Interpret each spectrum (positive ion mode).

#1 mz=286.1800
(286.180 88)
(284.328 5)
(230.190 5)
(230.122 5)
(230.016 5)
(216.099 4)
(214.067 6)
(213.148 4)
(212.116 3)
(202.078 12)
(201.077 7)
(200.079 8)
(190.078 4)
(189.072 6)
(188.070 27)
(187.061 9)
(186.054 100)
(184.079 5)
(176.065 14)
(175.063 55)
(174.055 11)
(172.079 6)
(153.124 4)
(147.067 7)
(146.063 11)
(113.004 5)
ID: Likely calcium adduct ion: CaC15H29NNa+. Confidence 0.79. RT = 5.2 min

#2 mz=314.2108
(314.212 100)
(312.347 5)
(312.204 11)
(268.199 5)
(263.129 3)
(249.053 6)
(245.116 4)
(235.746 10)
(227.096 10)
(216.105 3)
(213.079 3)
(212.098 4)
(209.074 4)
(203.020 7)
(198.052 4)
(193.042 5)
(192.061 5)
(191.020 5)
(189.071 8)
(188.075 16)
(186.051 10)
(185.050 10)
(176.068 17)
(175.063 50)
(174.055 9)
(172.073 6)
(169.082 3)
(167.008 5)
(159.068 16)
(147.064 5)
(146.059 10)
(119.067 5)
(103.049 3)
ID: C20H28NO2+; most likely C20H27NO2 as [M+H]+. No structure assigned. RT = 5.1 min

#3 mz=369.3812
(349.210 4)
(340.804 4)
(339.335 4) C21H43N2O+
(327.936 5)
(325.323 29) C20H41N2O+
(324.326 100) C21H42NO+
(242.180 4)
(163.151 6)
(153.140 4) C9H17N2+
ID: Ion formula probably C23H49N2O+. This scan alone may not settle the call. Confidence 0.50. RT = 5.3 min.
Ranked candidates for C23H48N2O [M+H]+: Stearamidopropyl dimethylamine, CCCCCCCCCCCCCCCCCC(=O)NCCCN(C)C 36%; something else 64%

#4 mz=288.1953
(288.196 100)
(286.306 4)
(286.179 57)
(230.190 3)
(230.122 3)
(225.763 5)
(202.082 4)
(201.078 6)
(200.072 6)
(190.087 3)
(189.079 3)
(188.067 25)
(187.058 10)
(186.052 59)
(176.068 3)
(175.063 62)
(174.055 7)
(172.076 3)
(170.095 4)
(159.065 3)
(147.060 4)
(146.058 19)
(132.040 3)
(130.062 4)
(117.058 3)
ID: The ion is C18H26NO2+. RT = 5.2 min

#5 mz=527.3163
(527.315 100) C26H48NaO9+ precursor
(524.074 3)
(512.898 3)
(440.255 2)
(424.273 2)
(407.286 2)
(383.270 6)
(382.260 13)
(381.260 72) C20H38NaO5+
(381.151 3)
(363.238 2)
(359.185 3)
(358.192 9)
(358.069 3)
(357.186 61) C16H30NaO7+
(284.258 3)
(271.151 2)
(255.227 5)
(229.137 2)
(213.134 2)
(212.132 5)
(211.127 50)
(187.056 8)
(183.095 3)
(169.052 6)
(138.985 2)
(130.070 3)
ID: [M+Na]+ of C26H48O9; probably Rha-C10-C10, CCCCCCCC(CC(=O)O)OC(=O)CC(CCCCCCC)OC1OC(C)C(O)C(O)C1O or a near isomer. Likely class: Fatty Acyls. Confidence 0.80. RT = 5.2 min.
Ranked candidates for C26H48O9 [M+Na]+: Rha-C10-C10, CCCCCCCC(CC(=O)O)OC(=O)CC(CCCCCCC)OC1OC(C)C(O)C(O)C1O 80%; something else 20%

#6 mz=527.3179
(527.317 100) C26H48NaO9+ precursor
(524.883 1)
(497.524 1)
(423.288 1)
(411.205 2)
(409.165 1)
(407.877 1)
(383.265 3)
(383.129 1)
(382.262 15)
(381.261 47) C20H38NaO5+
(380.656 3)
(363.254 2) C20H36NaO4+
(358.188 5)
(357.947 1)
(357.188 39)
(329.149 1)
(297.125 2)
(269.746 2)
(268.773 2)
(267.114 1)
(250.221 1)
(249.244 1)
(239.146 2)
(229.137 2)
(216.071 2)
(213.130 1)
(212.138 3)
(211.130 37) C10H20NaO3+
(201.113 1)
(187.055 3)
(182.991 2)
(169.044 4)
(131.002 1)
(99.045 2) C5H7O2+
(98.969 2)
ID: [M+Na]+ of C26H48O9; probably Rha-C10-C10, CCCCCCCC(CC(=O)O)OC(=O)CC(CCCCCCC)OC1OC(C)C(O)C(O)C1O or a near isomer. Likely class: Fatty Acyls. Confidence 0.79. RT = 5.2 min.
Ranked candidates for C26H48O9 [M+Na]+: Rha-C10-C10, CCCCCCCC(CC(=O)O)OC(=O)CC(CCCCCCC)OC1OC(C)C(O)C(O)C1O 79%; something else 21%

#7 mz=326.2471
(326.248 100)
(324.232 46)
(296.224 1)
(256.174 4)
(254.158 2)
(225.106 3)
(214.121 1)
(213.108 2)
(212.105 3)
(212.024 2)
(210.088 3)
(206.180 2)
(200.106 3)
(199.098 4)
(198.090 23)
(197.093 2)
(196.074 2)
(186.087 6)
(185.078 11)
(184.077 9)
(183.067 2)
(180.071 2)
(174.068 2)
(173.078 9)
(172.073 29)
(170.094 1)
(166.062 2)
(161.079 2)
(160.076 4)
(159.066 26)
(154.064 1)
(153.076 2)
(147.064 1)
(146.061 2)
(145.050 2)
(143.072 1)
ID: C22H32NO+; most likely C22H31NO as [M+H]+. No structure assigned. RT = 5.2 min

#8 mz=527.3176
(527.316 100) C26H48NaO9+ precursor
(453.269 2)
(431.670 2)
(382.260 6)
(381.258 81) C20H38NaO5+
(381.099 2)
(359.196 4)
(358.194 4)
(357.184 54) C16H30NaO7+
(339.183 2)
(313.117 2)
(292.877 2)
(283.270 2)
(264.132 2)
(253.224 3)
(245.125 2)
(242.924 2)
(229.147 2)
(212.131 5)
(211.128 46)
(209.885 3)
(209.082 2)
(193.113 3)
(187.054 7)
(169.040 4)
(107.080 2)
ID: [M+Na]+ of C26H48O9; probably Rha-C10-C10, CCCCCCCC(CC(=O)O)OC(=O)CC(CCCCCCC)OC1OC(C)C(O)C(O)C1O or a near isomer. Likely class: Fatty Acyls. Confidence 0.79. RT = 5.2 min.
Ranked candidates for C26H48O9 [M+Na]+: Rha-C10-C10, CCCCCCCC(CC(=O)O)OC(=O)CC(CCCCCCC)OC1OC(C)C(O)C(O)C1O 79%; something else 21%

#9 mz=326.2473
(326.249 100) C22H32NO+ precursor
(324.232 51)
(254.149 1)
(225.114 2)
(224.108 2)
(212.106 2) C14H14NO+
(211.092 2)
(210.092 1)
(200.103 3)
(199.095 5)
(198.091 27) C13H12NO+
(196.074 2)
(186.090 8) C12H12NO+
(185.081 9)
(184.074 14) C12H10NO+
(183.067 5)
(182.098 1)
(173.081 8)
(172.075 46) C11H10NO+
(168.075 2)
(161.081 2)
(160.075 5) C10H10NO+
(159.066 22)
(158.054 1)
(154.062 1)
ID: C22H32NO+; most likely C22H31NO as [M+H]+. No structure assigned. Likely class: Quinolines and derivatives. Confidence 0.99. RT = 5.2 min.
Ranked candidates for C22H31NO [M+H]+: 2-[(E)-tridec-4-enyl]-1H-quinolin-4-one, CCCCCCCCC=CCCCc1cc(=O)c2ccccc2[nH]1 30%; 3-[(E)-dodec-1-enyl]-2-methyl-1H-quinolin-4-one, CCCCCCCCCCC=Cc1c(C)[nH]c2ccccc2c1=O 8%; something else 62%

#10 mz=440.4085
(440.410 25) C27H54NO3+ precursor
(342.343 4)
(341.328 17)
(340.319 100) C21H42NO2+
(328.155 2)
(324.333 3)
(310.995 3)
(301.300 9)
(300.295 10)
(286.217 3)
(284.267 10)
(283.263 38) C18H35O2+
(282.279 3)
(242.865 4)
(211.087 2)
(167.148 2)
(139.067 3)
ID: C27H54NO3+; most likely C27H53NO3 as [M+H]+. No structure assigned. Confidence 0.87. RT = 5.2 min.
Ranked candidates for C27H53NO3 [M+H]+: CCCCCCCCCCCCCCCC(=O)OCCN1C(C)(C)CC(O)CC1(C)C (in silico) 22%; something else 78%

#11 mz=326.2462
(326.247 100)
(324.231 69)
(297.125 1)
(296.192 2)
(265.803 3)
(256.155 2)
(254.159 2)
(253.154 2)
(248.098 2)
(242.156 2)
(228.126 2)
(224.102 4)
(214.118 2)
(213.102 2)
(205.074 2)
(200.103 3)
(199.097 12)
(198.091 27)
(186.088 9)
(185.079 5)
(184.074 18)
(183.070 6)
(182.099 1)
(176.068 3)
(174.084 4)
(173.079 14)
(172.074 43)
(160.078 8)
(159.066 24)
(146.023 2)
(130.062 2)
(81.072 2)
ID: C22H32NO+; most likely C22H31NO as [M+H]+. No structure assigned. RT = 5.1 min

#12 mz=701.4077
(701.411 100) C34H62NaO13+ precursor
(699.396 25)
(697.623 5)
(556.356 7)
(555.346 16) C28H52NaO9+
(553.336 4) C28H50NaO9+
(546.250 8)
(531.284 8) C26H43O11+
(525.227 6)
(504.236 6)
(503.247 10)
(432.174 4)
(421.180 3)
(411.296 4)
(410.294 17)
(409.292 57)
(408.290 6)
(407.269 8) C20H39O8+
(379.165 4)
(357.190 8)
(356.117 4)
(333.114 11)
(316.149 5)
(315.103 80)
(314.915 4)
(307.152 5)
(297.103 5)
(239.154 5)
(216.822 3)
(213.139 4)
(212.136 4)
(211.128 9) C10H20NaO3+
(169.044 16)
ID: [M+Na]+ of C34H62O13; a weak lead is CCCCCCCCCC(CC(=O)O)OC(=O)CC(CCCCCCC)OC1OC(C)C(O)C(O)C1OC1OC(C)C(O)C(O)C1O or something close to it. Likely class: Fatty Acyls. Confidence 0.52. RT = 5.3 min.
Ranked candidates for C34H62O13 [M+Na]+: CCCCCCCCCC(CC(=O)O)OC(=O)CC(CCCCCCC)OC1OC(C)C(O)C(O)C1OC1OC(C)C(O)C(O)C1O 38%; something else 62%

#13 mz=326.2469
(326.245 100) C22H32NO+ precursor
(324.330 4)
(324.232 38)
(324.123 4)
(286.207 2)
(273.138 3)
(256.162 4)
(242.160 5)
(201.095 3)
(199.098 4)
(198.090 14) C13H12NO+
(190.034 2)
(186.086 6)
(185.081 8)
(184.079 10)
(183.064 3)
(174.083 2)
(173.079 8)
(172.074 32) C11H10NO+
(171.102 4)
(168.089 2)
(160.077 9) C10H10NO+
(159.066 19)
(158.058 3)
(145.046 3)
ID: C22H32NO+; most likely C22H31NO as [M+H]+. No structure assigned. Likely class: Quinolines and derivatives. Confidence 0.96. RT = 5.3 min.
Ranked candidates for C22H31NO [M+H]+: 2-[(E)-tridec-4-enyl]-1H-quinolin-4-one, CCCCCCCCC=CCCCc1cc(=O)c2ccccc2[nH]1 30%; 3-[(E)-dodec-1-enyl]-2-methyl-1H-quinolin-4-one, CCCCCCCCCCC=Cc1c(C)[nH]c2ccccc2c1=O 5%; something else 65%

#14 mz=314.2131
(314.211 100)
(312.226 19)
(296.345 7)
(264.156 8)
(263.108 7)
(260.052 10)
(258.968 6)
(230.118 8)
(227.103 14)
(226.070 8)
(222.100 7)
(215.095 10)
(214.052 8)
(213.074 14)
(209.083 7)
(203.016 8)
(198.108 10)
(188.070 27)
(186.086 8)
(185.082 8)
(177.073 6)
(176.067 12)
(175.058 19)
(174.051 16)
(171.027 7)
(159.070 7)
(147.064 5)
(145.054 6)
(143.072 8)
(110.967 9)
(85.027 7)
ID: Ion formula probably C20H28NO2+. This scan alone may not settle the call. RT = 5.3 min

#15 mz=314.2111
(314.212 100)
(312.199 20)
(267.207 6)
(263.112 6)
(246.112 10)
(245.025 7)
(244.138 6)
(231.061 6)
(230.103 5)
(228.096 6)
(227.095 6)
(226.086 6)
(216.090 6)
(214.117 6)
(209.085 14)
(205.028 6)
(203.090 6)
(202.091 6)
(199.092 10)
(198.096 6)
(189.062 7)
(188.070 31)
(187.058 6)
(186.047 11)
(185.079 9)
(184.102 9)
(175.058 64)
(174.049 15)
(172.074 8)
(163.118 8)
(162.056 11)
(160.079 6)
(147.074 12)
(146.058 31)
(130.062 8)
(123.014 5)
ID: Ion formula probably C20H28NO2+. RT = 5.2 min

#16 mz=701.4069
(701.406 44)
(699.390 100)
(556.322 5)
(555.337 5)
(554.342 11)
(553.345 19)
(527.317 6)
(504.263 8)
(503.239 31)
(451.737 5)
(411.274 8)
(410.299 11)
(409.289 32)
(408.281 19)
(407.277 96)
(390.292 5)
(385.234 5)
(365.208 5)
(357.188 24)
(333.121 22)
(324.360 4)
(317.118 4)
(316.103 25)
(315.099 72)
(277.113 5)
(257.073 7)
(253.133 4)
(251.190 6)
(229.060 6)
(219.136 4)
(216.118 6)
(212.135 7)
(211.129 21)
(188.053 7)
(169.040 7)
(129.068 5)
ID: Ion formula probably C34H60NaO13+. What was isolated is the M+2 isotope of that ion. Confidence 0.60. RT = 5.2 min

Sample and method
Species: Pseudomonas aeruginosa
Acquired on: microTOF LC
Strain: PA14
Extract: ethyl acetate/methanol
Genotype: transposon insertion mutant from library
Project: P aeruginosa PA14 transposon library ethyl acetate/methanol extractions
Tags: proteomics
MassIVE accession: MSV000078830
